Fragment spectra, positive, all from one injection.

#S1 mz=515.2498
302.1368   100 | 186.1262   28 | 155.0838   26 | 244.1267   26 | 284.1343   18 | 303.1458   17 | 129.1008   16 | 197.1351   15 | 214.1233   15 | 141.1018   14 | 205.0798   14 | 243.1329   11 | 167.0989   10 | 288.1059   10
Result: Likely formula C21H34N6O9 ([M+H]+, ion C21H35N6O9+). Likely class: Carboxylic acids and derivatives. This scan alone may not settle the call. It comes off at 113 s.
Peak assignments: m/z 141.1018 C7H13N2O+; m/z 155.0838 C12H11+; m/z 186.1262 C13H16N+; m/z 214.1233 C14H16NO+
Possible structures for C21H34N6O9 [M+H]+ (probability): CC(C)C(NC(=O)C(N)CC(N)=O)C(=O)N1CCCC1C(=O)NCC(=O)NC(CCC(=O)O)C(=O)O (in silico) (19%); not listed (81%)

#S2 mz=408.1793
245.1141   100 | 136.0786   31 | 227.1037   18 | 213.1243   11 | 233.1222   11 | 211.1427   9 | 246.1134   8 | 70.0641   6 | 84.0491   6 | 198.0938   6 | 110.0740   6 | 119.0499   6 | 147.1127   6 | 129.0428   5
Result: Best ion formula, uncertain: C19H26N3O7+. It comes off at 113 s.
Peak assignments: m/z 70.0641 C4H8N+; m/z 119.0499 C8H7O+; m/z 147.1127 C6H15N2O2+; m/z 211.1427 C11H19N2O2+; m/z 213.1243 C10H17N2O3+; m/z 227.1037 C10H15N2O4+; m/z 245.1141 C10H17N2O5+; m/z 246.1134 C14H16NO3+
Possible structures for C19H25N3O7 [M+H]+ (probability): Tyr-Pro-Glu, NC(Cc1ccc(O)cc1)C(=O)N1CCCC1C(=O)NC(CCC(=O)O)C(=O)O (31%); not listed (69%)

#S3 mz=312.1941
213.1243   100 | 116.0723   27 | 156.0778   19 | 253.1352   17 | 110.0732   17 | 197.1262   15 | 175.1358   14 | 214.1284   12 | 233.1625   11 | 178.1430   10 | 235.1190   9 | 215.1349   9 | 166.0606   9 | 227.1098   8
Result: Tentatively Val-pro-pro, CC(C)C(N)C(=O)N1CCCC1C(=O)N1CCCC1C(=O)O or a related isomer (C15H25N3O4, [M+H]+). It comes off at 115 s.
Peak assignments: m/z 116.0723 C5H10NO2+; m/z 156.0778 C6H10N3O2+; m/z 166.0606 C7H8N3O2+; m/z 178.1430 C8H20NO3+; m/z 197.1262 C10H17N2O2+; m/z 213.1243 C10H17N2O3+
Possible structures for C15H25N3O4 [M+H]+ (probability): Val-pro-pro, CC(C)C(N)C(=O)N1CCCC1C(=O)N1CCCC1C(=O)O (60%); not listed (40%)

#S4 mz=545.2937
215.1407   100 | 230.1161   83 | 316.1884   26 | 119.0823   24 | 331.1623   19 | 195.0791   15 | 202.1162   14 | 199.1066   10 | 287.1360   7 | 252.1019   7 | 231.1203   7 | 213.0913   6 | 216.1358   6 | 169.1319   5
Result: Likely formula C23H40N6O9 ([M+H]+, ion C23H41N6O9+). Likely class: Carboxylic acids and derivatives. This scan alone may not settle the call. It comes off at 115 s.
Peak assignments: m/z 119.0823 C4H11N2O2+; m/z 199.1066 C9H15N2O3+; m/z 213.0913 C14H13O2+; m/z 252.1019 C16H14NO2+; m/z 331.1623 C13H23N4O6+
Possible structures for C23H40N6O9 [M+H]+ (probability): CC(C)C(NC(=O)C1CCCN1C(=O)C(NC(=O)C(CCC(N)=O)NC(=O)C(N)C(C)O)C(C)O)C(=O)O (in silico) (19%); not listed (81%)

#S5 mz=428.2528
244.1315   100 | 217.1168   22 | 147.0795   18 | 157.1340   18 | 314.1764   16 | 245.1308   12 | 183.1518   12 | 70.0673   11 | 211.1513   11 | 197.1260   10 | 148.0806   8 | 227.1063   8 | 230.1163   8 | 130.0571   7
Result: Likely formula C19H33N5O6 ([M+H]+, ion C19H34N5O6+). Likely class: Polypeptides. This scan alone may not settle the call. It comes off at 117 s.
Peak assignments: m/z 147.0795 C10H11O+; m/z 157.1340 C8H17N2O+; m/z 197.1260 C5H17N4O4+; m/z 227.1063 C15H15O2+; m/z 230.1163 C14H16NO2+; m/z 244.1315 C10H18N3O4+
Possible structures for C19H33N5O6 [M+H]+ (probability): CCC(C)C(NC(=O)C(C)N)C(=O)N1CCCC1C(=O)NC(CCC(N)=O)C(=O)O (in silico) (12%); CC(C)CC(NC(=O)C(C)N)C(=O)N1CCCC1C(=O)NC(CCC(N)=O)C(=O)O (in silico) (8%); not listed (80%)

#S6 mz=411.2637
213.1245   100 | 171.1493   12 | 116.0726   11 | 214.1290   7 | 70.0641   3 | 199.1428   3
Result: [M+H]+ of C20H34N4O5; probably CC(C)C(N)C(=O)NC(C(=O)N1CCCC1C(=O)N1CCCC1C(=O)O)C(C)C or a near isomer. Likely class: Polypeptides. It comes off at 121 s.
Peak assignments: m/z 171.1493 C9H19N2O+; m/z 213.1245 C10H17N2O3+
Possible structures for C20H34N4O5 [M+H]+ (probability): CC(C)C(N)C(=O)NC(C(=O)N1CCCC1C(=O)N1CCCC1C(=O)O)C(C)C (78%); not listed (22%)

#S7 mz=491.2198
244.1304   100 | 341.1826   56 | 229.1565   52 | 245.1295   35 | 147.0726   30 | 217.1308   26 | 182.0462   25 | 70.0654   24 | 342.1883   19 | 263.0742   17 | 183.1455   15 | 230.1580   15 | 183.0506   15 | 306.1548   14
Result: Likely formula C20H34N4O8S ([M+H]+, ion C20H35N4O8S+). Likely class: Polypeptides. This scan alone may not settle the call. It comes off at 123 s.
Peak assignments: m/z 70.0654 C4H8N+

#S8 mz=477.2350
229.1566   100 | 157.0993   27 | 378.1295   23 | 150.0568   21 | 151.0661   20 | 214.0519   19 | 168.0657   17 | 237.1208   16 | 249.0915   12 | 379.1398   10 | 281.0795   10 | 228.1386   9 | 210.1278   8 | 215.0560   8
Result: Best ion formula, uncertain: C20H37N4O7S+. This scan alone may not settle the call. It comes off at 125 s.
Peak assignments: m/z 157.0993 C12H13+; m/z 168.0657 C8H10NO3+; m/z 228.1386 C15H18NO+; m/z 281.0795 C9H17N2O6S+; m/z 378.1295 C14H24N3O7S+

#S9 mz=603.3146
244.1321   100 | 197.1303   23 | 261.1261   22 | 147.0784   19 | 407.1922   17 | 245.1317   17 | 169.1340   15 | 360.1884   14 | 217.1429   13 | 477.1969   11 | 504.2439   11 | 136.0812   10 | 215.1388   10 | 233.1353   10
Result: Best ion formula, uncertain: C29H43N6O8+. This scan alone may not settle the call. It comes off at 126 s.
Peak assignments: m/z 169.1340 C9H17N2O+; m/z 215.1388 C10H19N2O3+; m/z 233.1353 C7H17N6O3+; m/z 244.1321 C15H18NO2+; m/z 245.1317 C19H17+; m/z 504.2439 C24H34N5O7+
Possible structures for C29H42N6O8 [M+H]+ (probability): CC(C)C(N)C(=O)N1CCCC1C(=O)NC(Cc1ccc(O)cc1)C(=O)N1CCCC1C(=O)NC(CCC(N)=O)C(=O)O (21%); CC(C)C(NC(=O)C1CCCN1)C(=O)NC(Cc1ccc(O)cc1)C(=O)NC(CCC(N)=O)C(=O)N1CCCC1C(=O)O (in silico) (3%); not listed (76%)

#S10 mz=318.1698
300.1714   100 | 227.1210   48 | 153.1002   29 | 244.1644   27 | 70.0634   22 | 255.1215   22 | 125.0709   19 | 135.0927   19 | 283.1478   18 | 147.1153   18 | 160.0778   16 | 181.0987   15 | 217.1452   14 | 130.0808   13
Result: Best ion formula, uncertain: C18H24NO4+. This scan alone may not settle the call. Some main peaks are unassigned, so the spectrum may be mixed. It comes off at 127 s.

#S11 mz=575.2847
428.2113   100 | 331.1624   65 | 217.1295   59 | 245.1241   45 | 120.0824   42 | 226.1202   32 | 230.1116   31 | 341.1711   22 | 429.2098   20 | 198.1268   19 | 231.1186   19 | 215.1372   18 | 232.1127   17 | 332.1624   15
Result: Best ion formula, uncertain: C27H39N6O8+. This scan alone may not settle the call. It comes off at 130 s.
Peak assignments: m/z 120.0824 C8H10N+; m/z 198.1268 C14H16N+; m/z 217.1295 C8H17N4O3+; m/z 232.1127 C17H14N+; m/z 245.1241 C9H17N4O4+
Possible structures for C27H38N6O8 [M+H]+ (probability): NC(=O)CCC(NC(=O)C1CCCN1C(=O)C1CCCN1C(=O)C(N)Cc1ccccc1)C(=O)NC(CO)C(=O)O (24%); not listed (76%)

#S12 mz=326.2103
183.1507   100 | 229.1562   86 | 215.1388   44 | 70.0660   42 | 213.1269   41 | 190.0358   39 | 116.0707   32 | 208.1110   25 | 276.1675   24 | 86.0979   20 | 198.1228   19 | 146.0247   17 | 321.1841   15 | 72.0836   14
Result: Best ion formula, uncertain: C16H28N3O4+. This scan alone may not settle the call. It comes off at 132 s.
Peak assignments: m/z 70.0660 C4H8N+; m/z 86.0979 C5H12N+; m/z 116.0707 C5H10NO2+; m/z 183.1507 C10H19N2O+; m/z 198.1228 C9H16N3O2+; m/z 208.1110 C15H14N+; m/z 213.1269 C15H17O+; m/z 215.1388 C10H19N2O3+; m/z 229.1562 C11H21N2O3+; m/z 276.1675 C15H22N3O2+
Possible structures for C16H27N3O4 [M+H]+ (probability): Pro-Ile-Pro, CCC(C)C(NC(=O)C1CCCN1)C(=O)N1CCCC1C(=O)O (11%); Ile-Pro-Pro, CCC(C)C(N)C(=O)N1CCCC1C(=O)N1CCCC1C(=O)O (9%); Pro-Leu-Pro, CC(C)CC(NC(=O)C1CCCN1)C(=O)N1CCCC1C(=O)O (8%); Leu-Pro-Pro, CC(C)CC(N)C(=O)N1CCCC1C(=O)N1CCCC1C(=O)O (6%); Pro-Pro-Ile, CCC(C)C(NC(=O)C1CCCN1C(=O)C1CCCN1)C(=O)O (3%); not listed (63%)

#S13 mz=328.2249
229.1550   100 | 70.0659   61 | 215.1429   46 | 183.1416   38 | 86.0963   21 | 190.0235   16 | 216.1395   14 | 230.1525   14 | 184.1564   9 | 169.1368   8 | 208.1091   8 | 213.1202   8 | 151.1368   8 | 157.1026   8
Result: Best ion formula, uncertain: C16H30N3O4+. It comes off at 134 s.
Peak assignments: m/z 70.0659 C4H8N+; m/z 86.0963 C5H12N+; m/z 157.1026 C12H13+; m/z 215.1429 C15H19O+; m/z 216.1395 C14H18NO+; m/z 229.1550 C11H21N2O3+
Possible structures for C16H29N3O4 [M+H]+ (probability): CCC(C)C(NC(=O)C1CCCN1C(=O)C(N)C(C)C)C(=O)O (15%); Diprotin B, CC(C)CC(NC(=O)C1CCCN1C(=O)C(N)C(C)C)C(=O)O (13%); Ile-Pro-Val, CCC(C)C(N)C(=O)N1CCCC1C(=O)NC(C(=O)O)C(C)C (10%); not listed (62%)

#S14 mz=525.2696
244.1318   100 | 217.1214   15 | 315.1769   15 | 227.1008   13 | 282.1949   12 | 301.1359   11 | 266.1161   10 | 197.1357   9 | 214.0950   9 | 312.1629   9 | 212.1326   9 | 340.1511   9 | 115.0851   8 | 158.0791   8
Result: Likely formula C23H36N6O8 ([M+H]+, ion C23H37N6O8+). This scan alone may not settle the call. It comes off at 136 s.

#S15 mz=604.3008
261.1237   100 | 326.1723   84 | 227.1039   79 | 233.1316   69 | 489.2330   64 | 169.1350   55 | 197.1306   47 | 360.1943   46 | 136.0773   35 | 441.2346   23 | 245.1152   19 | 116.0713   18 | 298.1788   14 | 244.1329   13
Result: [M+H]+ of C29H41N5O9; probably beta-casochemotide-1, CC(C)C(NC(=O)C1CCCN1C(=O)C(N)Cc1ccc(O)cc1)C(=O)NC(CCC(=O)O)C(=O)N1CCCC1C(=O)O or a near isomer. Likely class: Polypeptides. It comes off at 138 s.
Peak assignments: m/z 116.0713 C5H10NO2+; m/z 136.0773 C8H10NO+; m/z 169.1350 C9H17N2O+; m/z 233.1316 C18H17+; m/z 244.1329 C15H18NO2+; m/z 261.1237 C14H17N2O3+; m/z 489.2330 C24H33N4O7+
Possible structures for C29H41N5O9 [M+H]+ (probability): beta-casochemotide-1, CC(C)C(NC(=O)C1CCCN1C(=O)C(N)Cc1ccc(O)cc1)C(=O)NC(CCC(=O)O)C(=O)N1CCCC1C(=O)O (73%); not listed (27%)

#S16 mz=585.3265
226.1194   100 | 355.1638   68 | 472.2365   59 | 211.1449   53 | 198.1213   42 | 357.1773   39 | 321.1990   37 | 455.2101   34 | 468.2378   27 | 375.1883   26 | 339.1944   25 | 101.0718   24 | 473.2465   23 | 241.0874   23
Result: Likely formula C26H44N6O9 ([M+H]+, ion C26H45N6O9+). This scan alone may not settle the call. It comes off at 138 s.
Peak assignments: m/z 101.0718 C4H9N2O+; m/z 211.1449 C11H19N2O2+; m/z 226.1194 C10H16N3O3+; m/z 339.1944 C17H27N2O5+; m/z 355.1638 C15H23N4O6+; m/z 357.1773 C15H25N4O6+; m/z 455.2101 C20H31N4O8+; m/z 468.2378 C22H34N3O8+; m/z 472.2365 C20H34N5O8+
Possible structures for C26H44N6O9 [M+H]+ (probability): CCC(C)C(N)C(=O)N1CCCC1C(=O)NC(CCC(N)=O)C(=O)NC(CCC(=O)O)C(=O)NC(C(=O)O)C(C)C (in silico) (6%); CC(C)CC(N)C(=O)N1CCCC1C(=O)NC(CCC(N)=O)C(=O)NC(CCC(=O)O)C(=O)NC(C(=O)O)C(C)C (in silico) (4%); not listed (90%)

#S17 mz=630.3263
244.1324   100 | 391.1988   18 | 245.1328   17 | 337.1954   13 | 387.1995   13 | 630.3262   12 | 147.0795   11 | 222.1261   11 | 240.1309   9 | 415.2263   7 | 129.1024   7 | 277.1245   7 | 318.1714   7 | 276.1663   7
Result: Likely formula C30H43N7O8 ([M+H]+, ion C30H44N7O8+). This scan alone may not settle the call. It comes off at 138 s.
Peak assignments: m/z 129.1024 C6H13N2O+; m/z 147.0795 C10H11O+; m/z 240.1309 C6H18N5O5+; m/z 276.1663 C10H22N5O4+; m/z 630.3262 C30H44N7O8+ (precursor)
Possible structures for C30H43N7O8 [M+H]+ (probability): NCCCCC(NC(=O)C1CCC(=O)N1)C(=O)NC(Cc1ccccc1)C(=O)N1CCCC1C(=O)NC(CCC(N)=O)C(=O)O (in silico) (13%); not listed (87%)

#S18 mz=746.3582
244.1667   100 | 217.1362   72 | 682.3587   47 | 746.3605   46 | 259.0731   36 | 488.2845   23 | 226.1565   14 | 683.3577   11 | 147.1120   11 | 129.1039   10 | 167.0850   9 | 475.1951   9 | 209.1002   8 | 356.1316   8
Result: Likely formula C35H51N7O9S ([M+H]+, ion C35H52N7O9S+). Likely class: Polypeptides. It comes off at 140 s.
Peak assignments: m/z 129.1039 C6H13N2O+; m/z 147.1120 C6H15N2O2+; m/z 217.1362 C10H21N2OS+; m/z 746.3605 C35H52N7O9S+ (precursor)
Possible structures for C35H51N7O9S [M+H]+ (probability): CS(=O)CCC(NC(=O)C1CCC(=O)N1)C(=O)N1CCCC1C(=O)NC(Cc1ccccc1)C(=O)N1CCCC1C(=O)NC(CCCCN)C(=O)O (in silico) (22%); not listed (78%)

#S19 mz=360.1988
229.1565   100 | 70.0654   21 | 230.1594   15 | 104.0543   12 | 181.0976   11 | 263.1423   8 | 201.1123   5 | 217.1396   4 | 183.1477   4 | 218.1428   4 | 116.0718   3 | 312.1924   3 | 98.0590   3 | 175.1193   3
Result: Best ion formula, uncertain: C16H30N3O4S+. This scan alone may not settle the call. It comes off at 142 s.
Peak assignments: m/z 70.0654 C4H8N+; m/z 104.0543 C4H10NS+; m/z 181.0976 C9H13N2O2+; m/z 183.1477 C10H19N2O+; m/z 201.1123 C10H17O4+; m/z 229.1565 C11H21N2O3+; m/z 263.1423 C11H23N2O3S+
Possible structures for C16H29N3O4S [M+H]+ (probability): Met-Pro-Ile, CCC(C)C(NC(=O)C1CCCN1C(=O)C(N)CCSC)C(=O)O (21%); Met-Pro-Leu, CSCCC(N)C(=O)N1CCCC1C(=O)NC(CC(C)C)C(=O)O (4%); CSCCC(N)C(=O)N1CCC(C(=O)NC(C(=O)O)C(C)C)CC1 (3%); not listed (72%)

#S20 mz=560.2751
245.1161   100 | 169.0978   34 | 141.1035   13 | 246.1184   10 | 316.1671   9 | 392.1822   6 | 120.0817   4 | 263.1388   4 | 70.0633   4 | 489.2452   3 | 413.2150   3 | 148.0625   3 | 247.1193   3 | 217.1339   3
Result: [M+H]+ of C27H37N5O8; probably CC(N)C(=O)N1CCCC1C(=O)NC(Cc1ccccc1)C(=O)N1CCCC1C(=O)NC(CCC(=O)O)C(=O)O or a near isomer. Likely class: Polypeptides. It comes off at 142 s.
Peak assignments: m/z 120.0817 C8H10N+; m/z 141.1035 C7H13N2O+; m/z 169.0978 C8H13N2O2+; m/z 263.1388 C14H19N2O3+
Possible structures for C27H37N5O8 [M+H]+ (probability): CC(N)C(=O)N1CCCC1C(=O)NC(Cc1ccccc1)C(=O)N1CCCC1C(=O)NC(CCC(=O)O)C(=O)O (77%); not listed (23%)

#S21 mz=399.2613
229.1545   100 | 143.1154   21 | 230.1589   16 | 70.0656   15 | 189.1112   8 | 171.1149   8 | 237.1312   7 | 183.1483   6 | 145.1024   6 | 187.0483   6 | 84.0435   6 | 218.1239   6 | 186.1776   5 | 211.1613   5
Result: Likely formula C19H34N4O5 ([M+H]+, ion C19H35N4O5+). It comes off at 142 s.
Peak assignments: m/z 70.0656 C4H8N+; m/z 84.0435 C4H6NO+; m/z 145.1024 C11H13+; m/z 171.1149 C13H15+; m/z 183.1483 C10H19N2O+; m/z 229.1545 C11H21N2O3+
Possible structures for C19H34N4O5 [M+H]+ (probability): CCC(C)C(NC(=O)C1CCCN1C(=O)C(NC(=O)C(C)N)C(C)C)C(=O)O (14%); CCC(C)C(NC(=O)C1CCCN1C(=O)C(CC(C)C)NC(=O)CN)C(=O)O (in silico) (3%); not listed (83%)

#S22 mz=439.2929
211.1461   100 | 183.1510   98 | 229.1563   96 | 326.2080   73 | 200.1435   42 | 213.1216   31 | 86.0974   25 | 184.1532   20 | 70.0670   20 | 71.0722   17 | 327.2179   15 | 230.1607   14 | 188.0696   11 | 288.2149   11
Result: Likely formula C22H38N4O5 ([M+H]+, ion C22H39N4O5+). Likely class: Polypeptides. This scan alone may not settle the call. It comes off at 143 s.
Peak assignments: m/z 70.0670 C4H8N+; m/z 86.0974 C5H12N+; m/z 183.1510 C10H19N2O+; m/z 188.0696 C11H10NO2+; m/z 200.1435 C14H18N+; m/z 288.2149 C15H30NO4+
Possible structures for C22H38N4O5 [M+H]+ (probability): CCC(C)C(N)C(=O)N1CCCC1C(=O)NC(CC(C)C)C(=O)N1CCCC1C(=O)O (in silico) (6%); CC(C)CC(N)C(=O)N1CCCC1C(=O)NC(CC(C)C)C(=O)N1CCCC1C(=O)O (in silico) (6%); CCC(C)C(NC(=O)C1CCCN1C(=O)C(N)CC(C)C)C(=O)N1CCCC1C(=O)O (in silico) (4%); not listed (84%)

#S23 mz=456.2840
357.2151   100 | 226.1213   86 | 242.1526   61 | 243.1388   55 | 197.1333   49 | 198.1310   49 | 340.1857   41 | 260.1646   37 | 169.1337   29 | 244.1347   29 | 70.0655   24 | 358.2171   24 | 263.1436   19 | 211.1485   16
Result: Likely formula C21H37N5O6 ([M+H]+, ion C21H38N5O6+). This scan alone may not settle the call. It comes off at 145 s.
Peak assignments: m/z 70.0655 C4H8N+; m/z 169.1337 C9H17N2O+; m/z 197.1333 C15H17+; m/z 211.1485 C16H19+; m/z 226.1213 C15H16NO+; m/z 243.1388 C16H19O2+; m/z 244.1347 C15H18NO2+; m/z 260.1646 C16H22NO2+; m/z 340.1857 C16H26N3O5+; m/z 357.2151 C16H29N4O5+
Possible structures for C21H37N5O6 [M+H]+ (probability): CC(C)CC(NC(=O)C(CCC(N)=O)NC(=O)C1CCCN1C(=O)C(N)C(C)C)C(=O)O (in silico) (14%); CCC(C)C(NC(=O)C(CCC(N)=O)NC(=O)C1CCCN1C(=O)C(N)C(C)C)C(=O)O (in silico) (4%); not listed (82%)

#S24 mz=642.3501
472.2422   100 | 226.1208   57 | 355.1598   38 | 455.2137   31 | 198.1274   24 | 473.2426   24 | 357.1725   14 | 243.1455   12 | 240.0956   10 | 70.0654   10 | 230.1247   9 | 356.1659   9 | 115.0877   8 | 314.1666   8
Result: Best ion formula, uncertain: C28H48N7O10+. This scan alone may not settle the call. It comes off at 146 s.
Peak assignments: m/z 70.0654 C4H8N+; m/z 115.0877 C5H11N2O+; m/z 198.1274 C14H16N+; m/z 230.1247 C8H16N5O3+; m/z 243.1455 C10H19N4O3+

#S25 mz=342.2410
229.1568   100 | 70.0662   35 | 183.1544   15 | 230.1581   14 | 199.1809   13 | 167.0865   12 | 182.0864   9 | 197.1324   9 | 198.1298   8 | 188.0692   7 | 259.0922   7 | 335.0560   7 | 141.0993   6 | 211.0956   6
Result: Tentatively diprotin A, CCC(C)C(N)C(=O)N1CCCC1C(=O)NC(C(=O)O)C(C)CC or a related isomer (C17H31N3O4, [M+H]+). It comes off at 148 s.
Peak assignments: m/z 70.0662 C4H8N+; m/z 167.0865 C13H11+; m/z 188.0692 C11H10NO2+; m/z 197.1324 C15H17+; m/z 198.1298 C14H16N+; m/z 199.1809 C11H23N2O+; m/z 211.0956 C11H15O4+
Possible structures for C17H31N3O4 [M+H]+ (probability): diprotin A, CCC(C)C(N)C(=O)N1CCCC1C(=O)NC(C(=O)O)C(C)CC (32%); Ile-Pro-Leu, CCC(C)C(N)C(=O)N1CCCC1C(=O)NC(CC(C)C)C(=O)O (11%); not listed (57%)

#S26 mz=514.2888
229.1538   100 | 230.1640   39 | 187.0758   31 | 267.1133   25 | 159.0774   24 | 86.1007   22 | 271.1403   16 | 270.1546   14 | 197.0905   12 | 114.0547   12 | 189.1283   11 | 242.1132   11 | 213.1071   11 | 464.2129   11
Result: Likely formula C23H39N5O8 ([M+H]+, ion C23H40N5O8+). This scan alone may not settle the call. It comes off at 149 s.
Peak assignments: m/z 114.0547 C5H8NO2+; m/z 159.0774 C6H11N2O3+; m/z 187.0758 C12H11O2+; m/z 189.1283 C13H17O+; m/z 213.1071 C6H17N2O6+; m/z 229.1538 C11H21N2O3+; m/z 230.1640 C14H20N3+; m/z 242.1132 C10H16N3O4+; m/z 267.1133 C16H15N2O2+

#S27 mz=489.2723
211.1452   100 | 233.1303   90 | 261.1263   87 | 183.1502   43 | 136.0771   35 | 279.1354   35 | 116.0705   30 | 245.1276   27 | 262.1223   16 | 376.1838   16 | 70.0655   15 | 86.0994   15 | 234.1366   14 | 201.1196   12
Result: Best ion formula, uncertain: C25H37N4O6+. This scan alone may not settle the call. It comes off at 149 s.
Peak assignments: m/z 70.0655 C4H8N+; m/z 116.0705 C5H10NO2+; m/z 136.0771 C8H10NO+; m/z 183.1502 C10H19N2O+; m/z 211.1452 C11H19N2O2+; m/z 245.1276 C14H17N2O2+; m/z 262.1223 C18H16NO+; m/z 376.1838 C19H26N3O5+
Possible structures for C25H36N4O6 [M+H]+ (probability): CC(C)CC(N)C(=O)N1CCCC1C(=O)NC(Cc1ccc(O)cc1)C(=O)N1CCCC1C(=O)O (21%); CCC(C)C(N)C(=O)N1CCCC1C(=O)NC(Cc1ccc(O)cc1)C(=O)N1CCCC1C(=O)O (in silico) (3%); not listed (76%)

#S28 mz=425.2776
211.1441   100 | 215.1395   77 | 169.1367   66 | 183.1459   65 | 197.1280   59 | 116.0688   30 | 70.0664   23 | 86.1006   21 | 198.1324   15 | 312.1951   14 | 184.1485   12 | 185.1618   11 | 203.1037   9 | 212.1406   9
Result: Likely formula C21H36N4O5 ([M+H]+, ion C21H37N4O5+). It comes off at 151 s.
Peak assignments: m/z 70.0664 C4H8N+; m/z 197.1280 C10H17N2O2+; m/z 203.1037 C8H15N2O4+; m/z 211.1441 C11H19N2O2+; m/z 215.1395 C10H19N2O3+
Possible structures for C21H36N4O5 [M+H]+ (probability): CCC(C)C(N)C(=O)N1CCCC1C(=O)N1CCCC1C(=O)NC(C(=O)O)C(C)C (in silico) (7%); CC(C)CC(N)C(=O)N1CCCC1C(=O)N1CCCC1C(=O)NC(C(=O)O)C(C)C (in silico) (5%); not listed (88%)

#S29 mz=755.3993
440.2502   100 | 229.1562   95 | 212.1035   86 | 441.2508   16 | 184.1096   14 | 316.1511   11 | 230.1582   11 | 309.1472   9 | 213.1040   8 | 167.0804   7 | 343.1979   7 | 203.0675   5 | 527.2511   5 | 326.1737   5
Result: Likely formula C33H54N8O12 ([M+H]+, ion C33H55N8O12+). It comes off at 157 s.
Peak assignments: m/z 212.1035 C9H14N3O3+

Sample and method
Species: Pseudomonas aeruginosa
Acquired on: microTOF LC
Study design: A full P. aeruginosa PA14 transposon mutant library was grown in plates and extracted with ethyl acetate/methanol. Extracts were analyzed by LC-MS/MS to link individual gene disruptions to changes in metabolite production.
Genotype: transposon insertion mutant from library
Strain: PA14
Extract: ethyl acetate/methanol
Project: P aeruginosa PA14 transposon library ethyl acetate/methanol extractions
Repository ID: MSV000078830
